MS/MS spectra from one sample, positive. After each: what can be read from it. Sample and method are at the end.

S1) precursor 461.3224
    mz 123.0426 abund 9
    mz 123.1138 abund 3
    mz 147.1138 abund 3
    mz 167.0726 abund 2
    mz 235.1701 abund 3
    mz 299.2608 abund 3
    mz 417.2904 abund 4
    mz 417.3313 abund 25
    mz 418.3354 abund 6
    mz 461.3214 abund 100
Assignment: Neutral losses: CO2 to 417.3313. It comes off at 685 s.

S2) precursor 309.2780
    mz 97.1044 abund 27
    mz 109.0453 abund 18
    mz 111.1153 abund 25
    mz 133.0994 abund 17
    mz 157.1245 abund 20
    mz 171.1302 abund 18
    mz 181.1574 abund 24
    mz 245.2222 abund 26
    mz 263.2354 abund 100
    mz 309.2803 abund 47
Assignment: Likely the lipid FA 18:2 ethyl ester (C20H36O2, [M+H]+). Much of the strong signal is not assigned to this ion. It comes off at 688 s.

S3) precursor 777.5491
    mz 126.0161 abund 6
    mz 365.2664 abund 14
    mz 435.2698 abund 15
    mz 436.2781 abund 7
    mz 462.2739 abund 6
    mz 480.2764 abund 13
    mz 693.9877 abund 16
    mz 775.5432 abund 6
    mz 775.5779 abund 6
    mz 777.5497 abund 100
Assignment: Not annotated. It comes off at 689 s.

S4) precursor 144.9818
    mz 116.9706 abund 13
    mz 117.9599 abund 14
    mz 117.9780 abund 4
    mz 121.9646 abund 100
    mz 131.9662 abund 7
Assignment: Reads as inorganic or metal-containing ion. It comes off at 690 s.

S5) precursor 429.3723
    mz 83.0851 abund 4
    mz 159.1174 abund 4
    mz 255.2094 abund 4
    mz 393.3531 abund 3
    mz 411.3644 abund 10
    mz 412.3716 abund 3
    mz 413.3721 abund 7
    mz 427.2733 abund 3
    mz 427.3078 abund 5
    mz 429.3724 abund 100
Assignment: Composition C29H49O2+; not identified further. This scan alone may not settle the call. It comes off at 690 s.

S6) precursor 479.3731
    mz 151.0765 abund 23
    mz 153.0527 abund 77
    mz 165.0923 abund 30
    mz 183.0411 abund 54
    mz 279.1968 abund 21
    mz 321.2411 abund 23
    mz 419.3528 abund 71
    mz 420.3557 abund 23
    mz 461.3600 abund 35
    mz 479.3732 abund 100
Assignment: Composition C29H51O5+; not identified further. It comes off at 690 s.

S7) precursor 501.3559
    mz 110.0350 abund 3 (C6H6O2+•)
    mz 148.0124 abund 24 (C6H5NaO3+•)
    mz 166.0230 abund 5
    mz 203.0661 abund 2 (C10H12NaO3+)
    mz 294.2774 abund 2
    mz 391.2964 abund 4
    mz 483.3430 abund 2 (C29H48NaO4+)
    mz 498.3355 abund 2
    mz 499.3241 abund 8
    mz 501.3549 abund 100 (precursor)
Assignment: Ion C29H50NaO5+, likely [M+Na]+ of C29H50O5; structure open. This ion alone may not settle the call. It comes off at 690 s.

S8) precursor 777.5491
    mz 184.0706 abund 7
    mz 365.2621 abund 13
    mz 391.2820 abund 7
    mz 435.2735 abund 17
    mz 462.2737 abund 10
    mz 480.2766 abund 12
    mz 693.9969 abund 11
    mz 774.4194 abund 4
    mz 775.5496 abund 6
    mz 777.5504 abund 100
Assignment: Unassigned. It comes off at 690 s.

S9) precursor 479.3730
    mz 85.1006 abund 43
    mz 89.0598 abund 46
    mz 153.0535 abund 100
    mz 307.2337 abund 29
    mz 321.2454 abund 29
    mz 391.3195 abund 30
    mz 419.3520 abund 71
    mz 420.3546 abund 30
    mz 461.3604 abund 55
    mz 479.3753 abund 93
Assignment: Neutral losses: H2O to 461.3604, C2H4O2 to 419.3520. Low-mass fragments fit 89.0598 C4H9O2+, 85.1006 C6H13+. It comes off at 691 s.

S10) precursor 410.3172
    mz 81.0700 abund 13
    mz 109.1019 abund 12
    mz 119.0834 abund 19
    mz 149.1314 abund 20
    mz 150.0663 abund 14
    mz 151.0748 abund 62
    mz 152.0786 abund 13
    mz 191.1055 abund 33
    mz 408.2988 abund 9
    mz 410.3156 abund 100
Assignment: Low-mass fragments fit 149.1314 C11H17+, 81.0700 C6H9+. It comes off at 692 s.

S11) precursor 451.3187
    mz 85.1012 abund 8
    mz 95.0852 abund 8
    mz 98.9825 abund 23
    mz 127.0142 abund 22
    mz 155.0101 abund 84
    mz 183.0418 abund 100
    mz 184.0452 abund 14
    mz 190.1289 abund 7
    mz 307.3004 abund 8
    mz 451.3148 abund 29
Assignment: Low-mass fragments fit 95.0852 C7H11+, 85.1012 C6H13+. It comes off at 693 s.

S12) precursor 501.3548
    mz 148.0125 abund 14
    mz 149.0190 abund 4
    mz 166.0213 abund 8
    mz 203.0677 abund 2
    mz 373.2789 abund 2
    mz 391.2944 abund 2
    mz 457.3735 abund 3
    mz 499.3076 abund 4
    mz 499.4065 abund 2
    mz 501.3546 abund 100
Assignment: Composition C29H50NaO5+; not identified further. This ion alone may not settle the call. It comes off at 693 s.

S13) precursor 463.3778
    mz 85.1026 abund 6
    mz 125.0601 abund 6 (C7H9O2+)
    mz 127.0748 abund 13 (C7H11O2+)
    mz 139.0752 abund 28 (C8H11O2+)
    mz 167.0712 abund 6
    mz 347.3302 abund 7 (C24H43O+)
    mz 417.3727 abund 10 (C28H49O2+)
    mz 445.3631 abund 19 (C29H49O3+)
    mz 446.3700 abund 5
    mz 463.3775 abund 100 (precursor)
Assignment: Ion C29H51O4+, likely [M+H]+ of C29H50O4; structure open. It comes off at 695 s.
Candidates for C29H50O4 [M+H]+, with the chance of each: Alpha-Tocospiro A, CC(=O)C1(O)C(C)=C(C)C(=O)C12CCC(C)(CCCC(C)CCCC(C)CCCC(C)C)O2 (0.15); CC(=O)C12OC(C)(CCCC(C)CCCC(C)CCCC(C)C)CCC1(O)C(=O)C(C)=C2C (0.09); CC1=C(CCC(C)(O)CCCC(C)CCCC(C)CCCC(C)C)C(=O)C2(C)OC2(C)C1=O (0.05); CC1=C(C)C(=O)C2(C)OC(C)(CCCC(C)CCCC(C)CCCC(C)C)CCC2(O)C1=O (0.04); CC1=C(C)C(=O)C2(CCC(C)(O)CCCC(C)CCCC(C)CCCC(C)C)OC2(C)C1=O (0.04); not listed (0.63)

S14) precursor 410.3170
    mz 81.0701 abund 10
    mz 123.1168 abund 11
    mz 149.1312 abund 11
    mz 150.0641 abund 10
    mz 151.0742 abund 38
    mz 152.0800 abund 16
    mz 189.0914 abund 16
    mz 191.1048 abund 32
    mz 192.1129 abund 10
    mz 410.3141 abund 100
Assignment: Low-mass fragments fit 149.1312 C11H17+, 123.1168 C9H15+, 81.0701 C6H9+. It comes off at 695 s.

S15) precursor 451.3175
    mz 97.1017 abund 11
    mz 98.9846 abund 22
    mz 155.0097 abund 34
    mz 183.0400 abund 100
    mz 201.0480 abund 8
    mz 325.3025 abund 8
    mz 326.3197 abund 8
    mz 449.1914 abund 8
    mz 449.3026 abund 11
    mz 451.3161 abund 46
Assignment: Ranked ion formulas (unconfirmed): C23H48O6P+ 0.49. Low-mass fragments fit 97.1017 C7H13+. It comes off at 695 s.

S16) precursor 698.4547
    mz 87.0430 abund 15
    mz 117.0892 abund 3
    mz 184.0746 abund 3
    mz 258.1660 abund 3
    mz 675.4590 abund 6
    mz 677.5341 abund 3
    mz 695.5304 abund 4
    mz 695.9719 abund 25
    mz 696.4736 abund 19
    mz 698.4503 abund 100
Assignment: Low-mass fragments fit 87.0430 C4H7O2+. It comes off at 696 s.

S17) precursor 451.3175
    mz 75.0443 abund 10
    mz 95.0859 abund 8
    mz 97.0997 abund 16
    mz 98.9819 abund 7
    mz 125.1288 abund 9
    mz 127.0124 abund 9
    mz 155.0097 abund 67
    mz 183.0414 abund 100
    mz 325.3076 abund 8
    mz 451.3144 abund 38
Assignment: Ranked ion formulas (unconfirmed): C23H48O6P+ 0.46. Low-mass fragments fit 97.0997 C7H13+, 95.0859 C7H11+, 75.0443 C3H7O2+. It comes off at 696 s.

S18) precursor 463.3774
    mz 95.0855 abund 4 (C7H11+)
    mz 125.0586 abund 5 (C7H9O2+)
    mz 127.0762 abund 16
    mz 139.0744 abund 26 (C8H11O2+)
    mz 177.0899 abund 6 (C11H13O2+)
    mz 319.3011 abund 7
    mz 417.3693 abund 9 (C28H49O2+)
    mz 445.3686 abund 18 (C29H49O3+)
    mz 446.3684 abund 6
    mz 463.3775 abund 100 (precursor)
Assignment: Ion C29H51O4+, likely [M+H]+ of C29H50O4; structure open. It comes off at 697 s.
Candidates for C29H50O4 [M+H]+, with the chance of each: Alpha-Tocospiro A, CC(=O)C1(O)C(C)=C(C)C(=O)C12CCC(C)(CCCC(C)CCCC(C)CCCC(C)C)O2 (0.15); CC(=O)C12OC(C)(CCCC(C)CCCC(C)CCCC(C)C)CCC1(O)C(=O)C(C)=C2C (0.09); CC1=C(CCC(C)(O)CCCC(C)CCCC(C)CCCC(C)C)C(=O)C2(C)OC2(C)C1=O (0.05); CC1=C(C)C(=O)C2(C)OC(C)(CCCC(C)CCCC(C)CCCC(C)C)CCC2(O)C1=O (0.04); CC1=C(C)C(=O)C2(CCC(C)(O)CCCC(C)CCCC(C)CCCC(C)C)OC2(C)C1=O (0.04); not listed (0.63)

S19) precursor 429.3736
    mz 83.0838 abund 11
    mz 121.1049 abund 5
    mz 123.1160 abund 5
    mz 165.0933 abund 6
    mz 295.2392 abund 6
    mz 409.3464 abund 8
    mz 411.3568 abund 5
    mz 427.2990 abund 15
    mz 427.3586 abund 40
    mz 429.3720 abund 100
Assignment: Composition C29H49O2+; not identified further. This scan alone may not settle the call. It comes off at 698 s.

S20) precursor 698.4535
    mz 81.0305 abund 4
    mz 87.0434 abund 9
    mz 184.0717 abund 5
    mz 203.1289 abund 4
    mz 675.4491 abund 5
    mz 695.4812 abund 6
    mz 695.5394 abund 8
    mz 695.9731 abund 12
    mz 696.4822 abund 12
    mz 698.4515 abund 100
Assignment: Low-mass fragments fit 87.0434 C4H7O2+. It comes off at 698 s.

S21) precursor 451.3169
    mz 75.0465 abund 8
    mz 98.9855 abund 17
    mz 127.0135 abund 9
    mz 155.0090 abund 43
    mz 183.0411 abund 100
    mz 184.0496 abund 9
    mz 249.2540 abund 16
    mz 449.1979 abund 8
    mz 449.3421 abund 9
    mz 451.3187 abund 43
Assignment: Unknown. It comes off at 698 s.

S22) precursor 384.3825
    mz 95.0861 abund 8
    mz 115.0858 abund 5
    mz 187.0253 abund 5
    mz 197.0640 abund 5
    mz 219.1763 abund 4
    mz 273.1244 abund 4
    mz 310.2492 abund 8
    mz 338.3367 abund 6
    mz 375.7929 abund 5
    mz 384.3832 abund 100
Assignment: Composition C24H50NO2+; not identified further. It comes off at 699 s.

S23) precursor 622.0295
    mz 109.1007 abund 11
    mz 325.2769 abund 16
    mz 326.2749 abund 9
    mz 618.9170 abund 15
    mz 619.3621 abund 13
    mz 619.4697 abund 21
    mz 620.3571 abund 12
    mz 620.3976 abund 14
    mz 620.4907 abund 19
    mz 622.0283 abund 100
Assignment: Low-mass fragments fit 109.1007 C8H13+. It comes off at 699 s.

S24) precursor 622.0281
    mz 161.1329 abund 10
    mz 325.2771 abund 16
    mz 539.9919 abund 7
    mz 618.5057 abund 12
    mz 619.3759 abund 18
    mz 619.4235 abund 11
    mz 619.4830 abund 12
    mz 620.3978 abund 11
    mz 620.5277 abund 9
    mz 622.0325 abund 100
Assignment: Low-mass fragments fit 161.1329 C12H17+. It comes off at 700 s.

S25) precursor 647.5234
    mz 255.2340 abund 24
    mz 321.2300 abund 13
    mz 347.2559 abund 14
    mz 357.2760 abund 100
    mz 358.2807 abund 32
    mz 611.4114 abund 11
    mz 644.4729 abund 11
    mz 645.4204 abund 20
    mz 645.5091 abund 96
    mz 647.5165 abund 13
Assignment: Ion C40H71O6+, likely [M+H]+ of C40H70O6; structure open. It comes off at 701 s.

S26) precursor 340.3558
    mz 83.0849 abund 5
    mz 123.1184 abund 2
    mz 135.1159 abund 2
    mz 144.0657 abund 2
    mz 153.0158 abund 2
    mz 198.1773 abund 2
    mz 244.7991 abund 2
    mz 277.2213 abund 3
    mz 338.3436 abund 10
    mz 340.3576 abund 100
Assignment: Best ion formula, uncertain: C22H46NO+. This scan alone may not settle the call. It comes off at 701 s.

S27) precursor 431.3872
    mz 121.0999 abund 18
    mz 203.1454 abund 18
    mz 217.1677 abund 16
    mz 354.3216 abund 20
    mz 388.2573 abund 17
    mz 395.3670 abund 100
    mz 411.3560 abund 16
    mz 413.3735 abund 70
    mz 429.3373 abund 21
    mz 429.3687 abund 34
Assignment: Composition C29H51O2+; not identified further. It comes off at 702 s.

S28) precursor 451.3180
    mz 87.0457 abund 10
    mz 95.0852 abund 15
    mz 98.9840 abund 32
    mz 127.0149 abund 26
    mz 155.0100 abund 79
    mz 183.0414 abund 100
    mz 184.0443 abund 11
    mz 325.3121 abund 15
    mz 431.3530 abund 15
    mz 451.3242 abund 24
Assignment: Ranked ion formulas (unconfirmed): C23H48O6P+ 0.43. Low-mass fragments fit 95.0852 C7H11+. It comes off at 703 s.

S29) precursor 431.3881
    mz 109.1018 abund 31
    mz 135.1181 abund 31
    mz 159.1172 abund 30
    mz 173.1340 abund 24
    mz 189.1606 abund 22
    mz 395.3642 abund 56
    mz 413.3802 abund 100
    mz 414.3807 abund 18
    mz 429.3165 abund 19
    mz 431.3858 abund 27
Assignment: Composition C29H51O2+; not identified further. It comes off at 704 s.

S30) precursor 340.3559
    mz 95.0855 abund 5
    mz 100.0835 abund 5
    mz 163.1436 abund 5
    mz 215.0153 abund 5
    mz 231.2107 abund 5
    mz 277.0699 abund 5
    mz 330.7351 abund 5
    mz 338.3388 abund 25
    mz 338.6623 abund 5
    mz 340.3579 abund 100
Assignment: Best ion formula, uncertain: C22H46NO+. This scan alone may not settle the call. It comes off at 704 s.

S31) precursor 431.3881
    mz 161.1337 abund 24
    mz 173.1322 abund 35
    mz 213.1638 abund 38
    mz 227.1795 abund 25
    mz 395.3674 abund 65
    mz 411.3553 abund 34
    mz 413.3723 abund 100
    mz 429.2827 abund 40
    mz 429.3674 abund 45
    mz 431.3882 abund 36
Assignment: Composition C29H51O2+; not identified further. Much of the strong signal is not assigned to this ion. It comes off at 705 s.

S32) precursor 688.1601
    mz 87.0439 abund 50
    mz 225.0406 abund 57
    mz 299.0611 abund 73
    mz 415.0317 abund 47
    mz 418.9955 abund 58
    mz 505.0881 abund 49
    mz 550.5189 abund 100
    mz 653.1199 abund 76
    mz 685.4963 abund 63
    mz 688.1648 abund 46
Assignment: Neutral losses: H2O + NH3 to 653.1199. Low-mass fragments fit 87.0439 C4H7O2+. It comes off at 705 s.

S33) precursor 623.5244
    mz 109.1004 abund 11 (C8H13+)
    mz 137.1316 abund 10 (C10H17+)
    mz 243.2136 abund 13
    mz 261.2208 abund 29 (C18H29O+)
    mz 279.2321 abund 59 (C18H31O2+)
    mz 307.2617 abund 35 (C20H35O2+)
    mz 308.2625 abund 10
    mz 325.2740 abund 100 (C20H37O3+)
    mz 326.2761 abund 21
    mz 621.4423 abund 12
Assignment: Best ion formula, uncertain: C38H71O6+. This scan alone may not settle the call. It comes off at 706 s.
Candidates for C38H70O6 [M+H]+, with the chance of each: CCCCCCC(O)CC=CCCCCCCCC(=O)OCCOC(=O)CCCCCCCC=CCC(O)CCCCCC (0.33); not listed (0.67)

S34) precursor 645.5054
    mz 321.2409 abund 11 (C20H33O3+)
    mz 347.2556 abund 36
    mz 348.2600 abund 6
    mz 349.1659 abund 2
    mz 472.2864 abund 3
    mz 624.4407 abund 11
    mz 625.4542 abund 3
    mz 642.4608 abund 7
    mz 643.4617 abund 6
    mz 645.5076 abund 100 (precursor)
Assignment: Best ion formula, uncertain: C38H70NaO6+. It comes off at 706 s.
Candidates for C38H70O6 [M+Na]+, with the chance of each: CCCCCCCCC1OC1CCCCCCCC(=O)OCCOC(=O)CCCCCCCC1OC1CCCCCCCC (0.16); CCCCCCC(O)CC=CCCCCCCCC(=O)OCCOC(=O)CCCCCCCC=CCC(O)CCCCCC (0.14); not listed (0.70)

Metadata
Source: Mus musculus
Instrument: Bruker impact HD (Q-TOF)
Study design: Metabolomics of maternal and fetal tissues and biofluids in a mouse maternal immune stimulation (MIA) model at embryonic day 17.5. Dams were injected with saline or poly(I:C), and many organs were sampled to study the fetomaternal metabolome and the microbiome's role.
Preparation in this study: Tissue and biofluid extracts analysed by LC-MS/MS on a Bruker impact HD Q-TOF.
Treatment: saline (vehicle control)
Time: embryonic day 17.5
Material: feces
Data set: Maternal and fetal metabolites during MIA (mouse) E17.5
Tags: Microbiome, pregnancy, fetomaternal
Accession: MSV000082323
